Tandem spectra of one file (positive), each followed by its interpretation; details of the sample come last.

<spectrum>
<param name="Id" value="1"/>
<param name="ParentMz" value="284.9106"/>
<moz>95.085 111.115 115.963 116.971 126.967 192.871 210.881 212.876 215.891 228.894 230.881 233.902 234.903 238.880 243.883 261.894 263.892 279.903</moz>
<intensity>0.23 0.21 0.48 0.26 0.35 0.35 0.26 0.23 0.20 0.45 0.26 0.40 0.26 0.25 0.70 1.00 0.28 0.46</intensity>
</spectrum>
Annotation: Likely inorganic or metal-containing ion. This scan alone may not settle the call. Eluted at 9.9 min.

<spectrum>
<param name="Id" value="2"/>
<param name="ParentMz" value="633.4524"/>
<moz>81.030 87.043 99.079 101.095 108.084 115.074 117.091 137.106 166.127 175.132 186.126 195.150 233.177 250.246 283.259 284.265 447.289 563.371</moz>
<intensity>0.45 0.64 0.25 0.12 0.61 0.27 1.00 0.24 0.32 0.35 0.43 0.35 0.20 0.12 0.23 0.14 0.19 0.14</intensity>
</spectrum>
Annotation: Small ions: 117.091 C6H13O2+, 87.043 C4H7O2+. No confident formula. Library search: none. Eluted at 9.9 min.

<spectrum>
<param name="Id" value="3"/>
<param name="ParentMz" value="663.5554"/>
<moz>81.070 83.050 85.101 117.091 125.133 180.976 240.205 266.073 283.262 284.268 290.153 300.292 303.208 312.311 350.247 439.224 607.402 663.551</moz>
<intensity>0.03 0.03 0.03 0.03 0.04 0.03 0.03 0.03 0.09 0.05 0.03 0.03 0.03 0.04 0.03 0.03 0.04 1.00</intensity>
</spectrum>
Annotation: Small ions: 125.133 C9H17+, 85.101 C6H13+, 83.050 C5H7O+, 81.070 C6H9+. No confident formula. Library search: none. Eluted at 9.9 min.

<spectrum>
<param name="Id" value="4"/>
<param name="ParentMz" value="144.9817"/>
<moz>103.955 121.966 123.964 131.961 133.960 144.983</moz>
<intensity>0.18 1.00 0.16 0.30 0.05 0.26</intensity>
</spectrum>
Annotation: Likely inorganic or metal-containing ion. Eluted at 10.0 min.

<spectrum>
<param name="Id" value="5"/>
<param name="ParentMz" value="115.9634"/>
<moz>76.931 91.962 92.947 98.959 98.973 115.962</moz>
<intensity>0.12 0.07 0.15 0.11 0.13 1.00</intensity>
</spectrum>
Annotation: Likely inorganic or metal-containing ion. This scan alone may not settle the call. Eluted at 10.0 min.

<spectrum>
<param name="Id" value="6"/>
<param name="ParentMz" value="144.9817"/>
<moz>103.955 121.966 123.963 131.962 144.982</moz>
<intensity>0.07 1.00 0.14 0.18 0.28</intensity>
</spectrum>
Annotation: Likely inorganic or metal-containing ion. Eluted at 10.0 min.

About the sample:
Source: Homo sapiens
Instrument: maXis
Preparation in this study: Stool extracted with ethanol/methanol, diluted 2x, injected in 50% MeOH. Bruker maXis Impact, C18 reversed-phase UHPLC, positive-mode LC-MS/MS.
Clinical group: born by C-section
Extract: 90% EtOH
Treatment: antibiotic use within <6 months
Material: stool
Project: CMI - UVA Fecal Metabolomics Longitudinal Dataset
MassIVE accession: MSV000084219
